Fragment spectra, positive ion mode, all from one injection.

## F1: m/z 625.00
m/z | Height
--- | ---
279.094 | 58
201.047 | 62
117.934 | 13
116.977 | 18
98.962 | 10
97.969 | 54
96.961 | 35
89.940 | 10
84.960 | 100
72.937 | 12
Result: Likely inorganic or metal-containing ion. Estimated probability 0.80. tR 18.0 min.

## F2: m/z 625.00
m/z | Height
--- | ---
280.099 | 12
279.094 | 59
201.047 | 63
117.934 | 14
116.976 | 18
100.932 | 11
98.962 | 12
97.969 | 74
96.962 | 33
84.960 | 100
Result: Likely inorganic or metal-containing ion. Estimated probability 0.80. tR 18.5 min.

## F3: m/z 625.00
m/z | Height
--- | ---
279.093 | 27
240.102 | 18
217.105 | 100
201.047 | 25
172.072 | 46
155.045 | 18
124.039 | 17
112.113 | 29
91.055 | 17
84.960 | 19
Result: Likely inorganic or metal-containing ion. This scan alone may not settle the call. Estimated probability 0.78. tR 2.4 min.

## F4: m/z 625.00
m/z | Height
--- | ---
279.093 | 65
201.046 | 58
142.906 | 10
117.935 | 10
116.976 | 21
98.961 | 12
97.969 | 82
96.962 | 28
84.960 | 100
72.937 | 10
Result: Likely inorganic or metal-containing ion. Estimated probability 0.80. tR 19.6 min.

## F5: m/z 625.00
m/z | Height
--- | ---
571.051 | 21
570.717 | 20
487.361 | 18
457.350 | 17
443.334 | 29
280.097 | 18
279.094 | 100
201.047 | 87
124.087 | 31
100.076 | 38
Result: Likely siloxane background ion. This scan alone may not settle the call. Estimated probability 0.93. tR 14.2 min.

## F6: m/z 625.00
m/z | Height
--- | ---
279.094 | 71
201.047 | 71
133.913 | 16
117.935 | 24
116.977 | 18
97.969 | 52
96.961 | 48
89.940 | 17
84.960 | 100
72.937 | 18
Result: Likely inorganic or metal-containing ion. Estimated probability 0.80. tR 17.4 min.

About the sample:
Source given for the study: cover crops
Study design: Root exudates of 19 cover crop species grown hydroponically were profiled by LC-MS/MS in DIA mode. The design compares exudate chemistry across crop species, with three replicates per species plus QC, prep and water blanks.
Setting: hydroponic
Material: root exudate
Method: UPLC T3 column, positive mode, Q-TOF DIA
Dataset: CoverCrop RootExudates LCMS/MS DIA
Repository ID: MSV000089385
